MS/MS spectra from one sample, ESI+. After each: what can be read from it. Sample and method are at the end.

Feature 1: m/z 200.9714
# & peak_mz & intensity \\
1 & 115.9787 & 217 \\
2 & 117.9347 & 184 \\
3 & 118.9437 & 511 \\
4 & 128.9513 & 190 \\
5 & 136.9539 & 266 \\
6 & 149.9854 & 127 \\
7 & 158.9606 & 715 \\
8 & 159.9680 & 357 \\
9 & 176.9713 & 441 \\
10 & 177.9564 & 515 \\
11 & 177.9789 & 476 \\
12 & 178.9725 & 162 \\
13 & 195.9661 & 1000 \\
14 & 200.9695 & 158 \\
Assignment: Reads as inorganic or metal-containing ion. Estimated probability 0.80. Elutes at 14.8 min.

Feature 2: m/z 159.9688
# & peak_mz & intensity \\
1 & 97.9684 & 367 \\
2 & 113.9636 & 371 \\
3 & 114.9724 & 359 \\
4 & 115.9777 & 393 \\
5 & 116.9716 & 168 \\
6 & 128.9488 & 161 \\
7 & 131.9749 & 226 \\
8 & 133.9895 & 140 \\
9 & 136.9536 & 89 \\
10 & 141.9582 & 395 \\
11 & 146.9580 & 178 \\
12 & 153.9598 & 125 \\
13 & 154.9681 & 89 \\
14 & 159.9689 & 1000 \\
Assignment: Ion formula probably C4H2NO4S+. This scan alone may not settle the call. Elutes at 14.9 min.

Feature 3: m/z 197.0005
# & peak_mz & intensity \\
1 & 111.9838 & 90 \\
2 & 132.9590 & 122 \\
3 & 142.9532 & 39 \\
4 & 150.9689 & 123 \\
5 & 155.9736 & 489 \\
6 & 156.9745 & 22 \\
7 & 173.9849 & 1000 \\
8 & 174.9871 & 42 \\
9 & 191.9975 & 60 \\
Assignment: Reads as inorganic or metal-containing ion. Estimated probability 0.80. Elutes at 14.9 min.

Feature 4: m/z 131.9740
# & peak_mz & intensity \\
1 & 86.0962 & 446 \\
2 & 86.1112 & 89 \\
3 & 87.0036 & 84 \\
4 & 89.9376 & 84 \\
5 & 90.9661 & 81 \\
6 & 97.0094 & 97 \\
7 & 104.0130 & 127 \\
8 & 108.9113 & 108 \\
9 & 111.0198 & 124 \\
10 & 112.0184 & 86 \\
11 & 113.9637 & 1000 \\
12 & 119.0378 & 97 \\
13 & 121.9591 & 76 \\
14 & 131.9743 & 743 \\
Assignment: Probably not a sample metabolite as such: iron adduct ion, FeC2H6NO2+. This scan alone may not settle the call. Estimated probability 0.92. Elutes at 14.9 min.

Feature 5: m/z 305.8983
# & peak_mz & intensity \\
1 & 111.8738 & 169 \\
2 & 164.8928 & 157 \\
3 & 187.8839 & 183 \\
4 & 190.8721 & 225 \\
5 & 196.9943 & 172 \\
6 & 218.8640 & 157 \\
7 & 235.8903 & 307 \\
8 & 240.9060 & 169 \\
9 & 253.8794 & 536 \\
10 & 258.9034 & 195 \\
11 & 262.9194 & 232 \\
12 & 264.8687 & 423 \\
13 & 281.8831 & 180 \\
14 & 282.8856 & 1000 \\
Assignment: Reads as inorganic or metal-containing ion. This scan alone may not settle the call. Estimated probability 0.72. Elutes at 15.0 min.

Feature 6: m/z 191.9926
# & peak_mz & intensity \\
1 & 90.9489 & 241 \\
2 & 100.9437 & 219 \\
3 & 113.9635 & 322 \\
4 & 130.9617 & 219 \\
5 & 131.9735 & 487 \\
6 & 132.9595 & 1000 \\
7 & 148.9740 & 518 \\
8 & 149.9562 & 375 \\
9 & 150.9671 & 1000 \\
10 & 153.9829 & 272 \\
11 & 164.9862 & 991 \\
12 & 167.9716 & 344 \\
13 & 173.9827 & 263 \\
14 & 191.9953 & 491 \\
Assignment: Mass differences fit H2O to 173.9827. Elutes at 15.0 min.

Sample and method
Instrument: maXis
Run type: pooled QC
Study: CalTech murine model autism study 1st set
